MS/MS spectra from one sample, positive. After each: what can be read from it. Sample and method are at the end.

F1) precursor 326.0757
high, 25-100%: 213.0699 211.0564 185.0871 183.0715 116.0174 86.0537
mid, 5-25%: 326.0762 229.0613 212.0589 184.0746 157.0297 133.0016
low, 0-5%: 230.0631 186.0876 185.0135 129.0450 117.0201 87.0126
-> Formula candidates: C14H11F3N3O3+ (87% of fragment height). It comes off at 2.1 min.

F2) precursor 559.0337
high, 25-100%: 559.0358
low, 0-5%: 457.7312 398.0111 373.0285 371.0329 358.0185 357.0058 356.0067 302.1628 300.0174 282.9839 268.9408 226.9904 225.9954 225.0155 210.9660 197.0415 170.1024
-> Formula candidates: C14H22N2NaO16P2+ (87% of fragment height). It comes off at 6.7 min.

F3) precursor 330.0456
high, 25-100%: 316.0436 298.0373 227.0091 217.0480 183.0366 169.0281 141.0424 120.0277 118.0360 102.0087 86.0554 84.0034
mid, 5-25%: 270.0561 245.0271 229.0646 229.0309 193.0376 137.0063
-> Formula candidates: C9H14N3NaO7P+ (82% of fragment height). It comes off at 2.6 min.

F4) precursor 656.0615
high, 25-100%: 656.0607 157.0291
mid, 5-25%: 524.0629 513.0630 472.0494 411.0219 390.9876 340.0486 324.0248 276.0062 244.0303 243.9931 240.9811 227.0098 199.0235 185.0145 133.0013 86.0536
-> No annotation. It comes off at 2.1 min.

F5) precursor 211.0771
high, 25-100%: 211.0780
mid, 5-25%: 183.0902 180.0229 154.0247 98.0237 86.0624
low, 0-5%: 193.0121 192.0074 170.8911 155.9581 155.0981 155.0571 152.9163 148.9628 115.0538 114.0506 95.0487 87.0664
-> No annotation. It comes off at 4.4 min.

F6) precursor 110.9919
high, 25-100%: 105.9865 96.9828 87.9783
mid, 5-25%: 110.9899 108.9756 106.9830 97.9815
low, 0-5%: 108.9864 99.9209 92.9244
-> Reads as inorganic or metal-containing ion. It comes off at 6.3 min.

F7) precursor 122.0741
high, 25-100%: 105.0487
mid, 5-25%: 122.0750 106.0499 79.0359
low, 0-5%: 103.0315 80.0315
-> Ion formula probably C3H12N3S+. It comes off at 7.5 min.
Structure candidates for C3H11N3S [M+H]+, most likely first: 7% NCCNCSN (in silico); 3% NC(N)NCCS (in silico); 90% something else
Annotated peaks: m/z 122.0750 C3H12N3S+ (precursor); m/z 105.0487 C3H9N2S+

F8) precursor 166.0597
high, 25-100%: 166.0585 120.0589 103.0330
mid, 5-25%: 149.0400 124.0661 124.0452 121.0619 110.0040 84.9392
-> Ion formula probably C7H8N3O2+. Some main peaks are unassigned, so the spectrum may be mixed. It comes off at 7.4 min.

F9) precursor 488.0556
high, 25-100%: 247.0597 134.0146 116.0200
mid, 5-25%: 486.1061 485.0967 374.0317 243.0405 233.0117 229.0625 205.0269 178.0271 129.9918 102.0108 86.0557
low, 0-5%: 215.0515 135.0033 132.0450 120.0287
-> Not annotated. It comes off at 2.7 min.

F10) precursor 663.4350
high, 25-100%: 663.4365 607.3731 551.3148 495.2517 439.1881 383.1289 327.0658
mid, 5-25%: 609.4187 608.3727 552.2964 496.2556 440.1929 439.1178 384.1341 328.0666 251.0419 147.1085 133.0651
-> Precursor loses C4H8 to 607.3731. It comes off at 9.6 min.

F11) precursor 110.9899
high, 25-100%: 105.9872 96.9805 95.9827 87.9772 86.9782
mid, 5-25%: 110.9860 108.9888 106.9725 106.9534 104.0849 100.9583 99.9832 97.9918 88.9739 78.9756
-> Reads as inorganic or metal-containing ion. It comes off at 5.9 min.

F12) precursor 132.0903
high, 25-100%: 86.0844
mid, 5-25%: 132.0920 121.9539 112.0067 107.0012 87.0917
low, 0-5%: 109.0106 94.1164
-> Precursor loses CH2O2 to 86.0844. It comes off at 9.3 min.

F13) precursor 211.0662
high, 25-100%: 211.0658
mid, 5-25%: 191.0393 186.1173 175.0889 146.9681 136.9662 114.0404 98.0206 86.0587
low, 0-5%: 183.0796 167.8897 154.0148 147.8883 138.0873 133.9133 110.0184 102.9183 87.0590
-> Precursor loses HCl to 175.0889. It comes off at 3.3 min.

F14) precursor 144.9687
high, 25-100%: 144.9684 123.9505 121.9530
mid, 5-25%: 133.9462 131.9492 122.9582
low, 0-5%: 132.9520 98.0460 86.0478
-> Reads as inorganic or metal-containing ion. It comes off at 9.0 min.

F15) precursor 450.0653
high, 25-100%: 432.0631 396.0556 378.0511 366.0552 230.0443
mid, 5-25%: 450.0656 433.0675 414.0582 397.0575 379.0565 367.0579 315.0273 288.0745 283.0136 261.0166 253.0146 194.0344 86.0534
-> No annotation. It comes off at 2.2 min.

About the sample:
Organism listed for the study: Homo sapiens
Acquired on: maXis
Strain: Enterococcus faecalis R712
Medium: tryptic soy broth
Setting: aerobic
Material: culture supernatant
Method: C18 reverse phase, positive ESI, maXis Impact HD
Extract: SPE, 100% methanol elution
Study: HMP cultures full set
